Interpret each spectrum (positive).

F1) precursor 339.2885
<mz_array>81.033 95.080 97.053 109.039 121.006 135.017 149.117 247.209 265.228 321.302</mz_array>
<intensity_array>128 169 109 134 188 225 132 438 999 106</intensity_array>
Composition C21H39O3+; not identified further. A better scan would help confirm this. Much of the strong signal is not assigned to this ion. Observed at 3681 s.

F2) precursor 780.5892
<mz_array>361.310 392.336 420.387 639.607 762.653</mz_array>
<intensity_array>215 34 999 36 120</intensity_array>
Composition C45H83NO7P+; not identified further. A better scan would help confirm this. Observed at 3678 s.
Fragment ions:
- 361.310 C24H41O2+

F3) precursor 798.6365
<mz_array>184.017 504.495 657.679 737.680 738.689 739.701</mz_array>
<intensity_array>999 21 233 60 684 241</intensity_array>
Tentative composition C46H89NO7P+. Observed at 3665 s.

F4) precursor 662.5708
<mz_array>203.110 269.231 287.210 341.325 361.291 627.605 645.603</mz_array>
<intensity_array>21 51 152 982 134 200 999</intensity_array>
Tentative composition C41H76NO5+. A better scan would help confirm this. Much of the strong signal is not assigned to this ion. Observed at 3702 s.

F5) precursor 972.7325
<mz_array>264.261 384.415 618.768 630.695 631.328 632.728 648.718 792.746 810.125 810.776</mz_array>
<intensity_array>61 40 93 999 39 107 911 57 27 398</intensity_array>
Composition C54H102NO13+; not identified further. A better scan would help confirm this. Observed at 3698 s.

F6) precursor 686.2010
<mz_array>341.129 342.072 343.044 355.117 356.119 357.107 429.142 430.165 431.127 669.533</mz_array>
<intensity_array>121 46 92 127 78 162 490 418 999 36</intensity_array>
Reads as siloxane background ion. A better scan would help confirm this. Observed at 3675 s.

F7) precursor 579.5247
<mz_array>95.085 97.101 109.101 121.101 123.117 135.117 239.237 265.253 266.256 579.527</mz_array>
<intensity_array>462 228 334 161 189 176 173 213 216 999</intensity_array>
Low-mass fragments fit 135.117 C10H15+, 123.117 C9H15+, 121.101 C9H13+, 109.101 C8H13+, 97.101 C7H13+, 95.085 C7H11+. Ranked ion formulas (unconfirmed): C39H67N2O+ (score 0.12, explains 70%). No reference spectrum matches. Observed at 3690 s.

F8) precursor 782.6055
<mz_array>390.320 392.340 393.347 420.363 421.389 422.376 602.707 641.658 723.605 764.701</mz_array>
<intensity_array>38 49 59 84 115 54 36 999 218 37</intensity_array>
Tentative composition C45H85NO7P+. A better scan would help confirm this. Much of the strong signal is not assigned to this ion. Observed at 3661 s.

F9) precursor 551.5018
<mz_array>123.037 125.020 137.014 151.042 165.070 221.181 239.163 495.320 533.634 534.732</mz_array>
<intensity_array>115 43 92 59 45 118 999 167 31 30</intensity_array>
Tentative composition C35H67O4+. A better scan would help confirm this. Observed at 3662 s.

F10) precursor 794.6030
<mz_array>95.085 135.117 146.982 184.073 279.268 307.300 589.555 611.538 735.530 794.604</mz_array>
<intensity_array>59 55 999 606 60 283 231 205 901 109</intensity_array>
Tentatively the lipid PC O-36:2 (C44H86NO7P, [M+Na]+). Observed at 3654 s.
Fragment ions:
- 95.085 C7H11+
- 135.117 C10H15+
- 146.982 C2H5NaO4P+
- 279.268 C19H35O+
- 307.300 C21H39O+
- 589.555 C39H73O3+
- 735.530 C41H77NaO7P+ loss of C3H9N
- 794.604 C44H86NNaO7P+ (precursor)

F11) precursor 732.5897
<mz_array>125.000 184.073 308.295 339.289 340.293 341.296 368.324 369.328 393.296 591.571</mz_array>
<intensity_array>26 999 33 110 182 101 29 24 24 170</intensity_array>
Tentative composition C41H83NO7P+. Observed at 3689 s.
Fragment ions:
- 184.073 C5H15NO4P+
- 339.289 C21H39O3+
- 591.571 C39H75O3+ loss of C2H8NO4P

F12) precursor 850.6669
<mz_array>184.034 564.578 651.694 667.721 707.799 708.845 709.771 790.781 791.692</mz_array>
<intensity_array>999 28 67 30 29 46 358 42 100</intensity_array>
Tentative composition C50H93NO7P+. Much of the strong signal is not assigned to this ion. Observed at 3710 s.

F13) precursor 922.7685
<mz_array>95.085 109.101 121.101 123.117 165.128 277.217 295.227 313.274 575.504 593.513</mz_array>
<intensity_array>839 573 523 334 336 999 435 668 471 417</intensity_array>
Tentative composition C55H104NO9+. Observed at 3686 s.
Fragment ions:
- 95.085 C7H11+
- 109.101 C8H13+
- 121.101 C9H13+
- 123.117 C9H15+
- 165.128 C11H17O+
- 277.217 C18H29O2+
- 295.227 C18H31O3+
- 313.274 C19H37O3+
- 575.504 C37H67O4+
- 593.513 C37H69O5+

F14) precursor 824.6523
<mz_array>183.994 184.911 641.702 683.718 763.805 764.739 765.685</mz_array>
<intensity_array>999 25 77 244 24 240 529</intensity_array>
Composition C48H91NO7P+; not identified further. A better scan would help confirm this. Observed at 3680 s.

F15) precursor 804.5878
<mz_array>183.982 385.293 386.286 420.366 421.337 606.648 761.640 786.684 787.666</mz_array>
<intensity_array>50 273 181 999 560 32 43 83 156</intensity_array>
Composition C47H83NO7P+; not identified further. A better scan would help confirm this. Observed at 3635 s.

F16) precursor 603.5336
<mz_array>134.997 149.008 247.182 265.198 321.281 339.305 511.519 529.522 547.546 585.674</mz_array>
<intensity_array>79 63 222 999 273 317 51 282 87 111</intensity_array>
Tentative composition C39H71O4+. Much of the strong signal is not assigned to this ion. Observed at 3695 s.

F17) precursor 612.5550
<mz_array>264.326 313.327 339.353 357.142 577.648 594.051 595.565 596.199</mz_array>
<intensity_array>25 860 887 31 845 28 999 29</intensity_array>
Tentative composition C37H74NO5+. Much of the strong signal is not assigned to this ion. Observed at 3674 s.

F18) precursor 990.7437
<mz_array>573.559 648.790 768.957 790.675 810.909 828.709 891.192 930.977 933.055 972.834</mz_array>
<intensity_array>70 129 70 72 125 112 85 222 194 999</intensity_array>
Tentative composition C54H104NO14+. This ion alone may not settle the call. Much of the strong signal is not assigned to this ion. Observed at 3694 s.

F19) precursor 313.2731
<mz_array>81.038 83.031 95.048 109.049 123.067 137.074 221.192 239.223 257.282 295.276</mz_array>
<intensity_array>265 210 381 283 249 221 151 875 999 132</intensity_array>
Tentative composition C19H37O3+. A better scan would help confirm this. Much of the strong signal is not assigned to this ion. Observed at 3666 s.

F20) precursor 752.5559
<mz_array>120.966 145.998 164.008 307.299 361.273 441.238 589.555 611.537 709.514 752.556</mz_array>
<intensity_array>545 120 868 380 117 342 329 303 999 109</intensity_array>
Probably PE O-36:2, C41H80NO7P, as [M+Na]+. This ion alone may not settle the call. Observed at 3652 s.
Fragment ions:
- 145.998 C2H6NNaO3P+
- 164.008 C2H8NNaO4P+
- 307.299 C21H39O+
- 361.273 C23H37O3+
- 441.238 C21H39NaO6P+
- 611.537 C39H72NaO3+ loss of C2H8NO4P
- 709.514 C39H75NaO7P+ loss of C2H5N
- 752.556 C41H80NNaO7P+ (precursor)

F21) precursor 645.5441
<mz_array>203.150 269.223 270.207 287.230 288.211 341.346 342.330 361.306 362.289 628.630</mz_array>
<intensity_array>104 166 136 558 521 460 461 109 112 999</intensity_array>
Ion C41H73O5+, likely [M+H]+ of C41H72O5; structure open. Much of the strong signal is not assigned to this ion. Observed at 3708 s.

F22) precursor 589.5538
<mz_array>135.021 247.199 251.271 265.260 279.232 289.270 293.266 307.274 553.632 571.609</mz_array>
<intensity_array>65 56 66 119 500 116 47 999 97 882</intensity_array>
Composition C39H73O3+; not identified further. A better scan would help confirm this. Much of the strong signal is not assigned to this ion. Observed at 3636 s.

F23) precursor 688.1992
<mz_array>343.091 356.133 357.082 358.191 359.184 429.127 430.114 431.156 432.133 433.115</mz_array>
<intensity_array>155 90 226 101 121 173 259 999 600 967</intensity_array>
Ranked ion formulas (unconfirmed): C34H35NNaO13+ (score 0.16, explains 94%). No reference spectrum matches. Observed at 3679 s.

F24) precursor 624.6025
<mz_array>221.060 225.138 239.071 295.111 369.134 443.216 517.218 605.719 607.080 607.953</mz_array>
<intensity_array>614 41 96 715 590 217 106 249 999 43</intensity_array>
Reads as siloxane background ion. A better scan would help confirm this. Observed at 3707 s.

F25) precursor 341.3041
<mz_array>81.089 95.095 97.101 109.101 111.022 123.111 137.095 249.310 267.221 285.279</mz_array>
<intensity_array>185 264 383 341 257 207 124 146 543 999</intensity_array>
Ion C21H41O3+, likely [M+H]+ of C21H40O3; structure open. Observed at 3713 s.

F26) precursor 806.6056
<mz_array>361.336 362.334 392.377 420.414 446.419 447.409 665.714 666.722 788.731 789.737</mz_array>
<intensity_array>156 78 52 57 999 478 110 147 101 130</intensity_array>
Tentative composition C47H85NO7P+. A better scan would help confirm this. Observed at 3670 s.

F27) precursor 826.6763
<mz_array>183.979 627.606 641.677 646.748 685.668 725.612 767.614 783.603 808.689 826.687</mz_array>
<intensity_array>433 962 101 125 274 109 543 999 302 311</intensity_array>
Tentative composition C48H92NO9+. A better scan would help confirm this. Much of the strong signal is not assigned to this ion. Observed at 3625 s.

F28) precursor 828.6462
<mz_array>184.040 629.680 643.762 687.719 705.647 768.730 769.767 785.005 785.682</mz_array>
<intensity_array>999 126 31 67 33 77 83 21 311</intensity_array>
Tentative composition C47H91NO8P+. A better scan would help confirm this. Observed at 3651 s.
Fragment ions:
- 184.040 C11H6NO2+

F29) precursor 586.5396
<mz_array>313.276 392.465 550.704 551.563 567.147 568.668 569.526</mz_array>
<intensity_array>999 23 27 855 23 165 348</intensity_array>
Composition C35H72NO5+; not identified further. Much of the strong signal is not assigned to this ion. Observed at 3659 s.

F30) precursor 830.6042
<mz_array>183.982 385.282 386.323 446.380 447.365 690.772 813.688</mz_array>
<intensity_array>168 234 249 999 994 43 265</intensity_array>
Tentative composition C49H85NO7P+. A better scan would help confirm this. Observed at 3642 s.

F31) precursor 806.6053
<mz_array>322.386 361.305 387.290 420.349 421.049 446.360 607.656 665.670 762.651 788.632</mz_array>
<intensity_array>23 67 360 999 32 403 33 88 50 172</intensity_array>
Tentatively the lipid PE 42:4 (C47H86NO8P, [M+H-H2O]+). A better scan would help confirm this. Observed at 3702 s.
Fragment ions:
- 387.290 C25H39O3+
- 420.349 C26H46NO3+

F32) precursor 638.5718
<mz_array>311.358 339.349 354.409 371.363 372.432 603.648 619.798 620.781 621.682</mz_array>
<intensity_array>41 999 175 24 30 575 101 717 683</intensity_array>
Tentative composition C39H76NO5+. A better scan would help confirm this. Much of the strong signal is not assigned to this ion. Observed at 3691 s.

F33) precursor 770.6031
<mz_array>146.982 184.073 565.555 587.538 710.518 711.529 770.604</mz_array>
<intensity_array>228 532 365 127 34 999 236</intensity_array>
Tentative composition C42H86NNaO7P+. Observed at 3684 s.
Fragment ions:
- 146.982 C2H5NaO4P+
- 565.555 C37H73O3+
- 711.529 C39H77NaO7P+ loss of C3H9N
- 770.604 C42H86NNaO7P+ (precursor)

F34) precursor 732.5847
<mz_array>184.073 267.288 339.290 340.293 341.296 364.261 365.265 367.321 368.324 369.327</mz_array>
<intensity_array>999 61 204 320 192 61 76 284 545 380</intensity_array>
No formula scored well. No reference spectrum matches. Observed at 3631 s.

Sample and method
Organism or sample type: Homo sapiens
Acquired on: LTQ Orbitrap Velos
Material: Calu-3 2B4 cells
Method: lipidomics, positive mode
Time: 0 hours
Treatment: mock infection
Study: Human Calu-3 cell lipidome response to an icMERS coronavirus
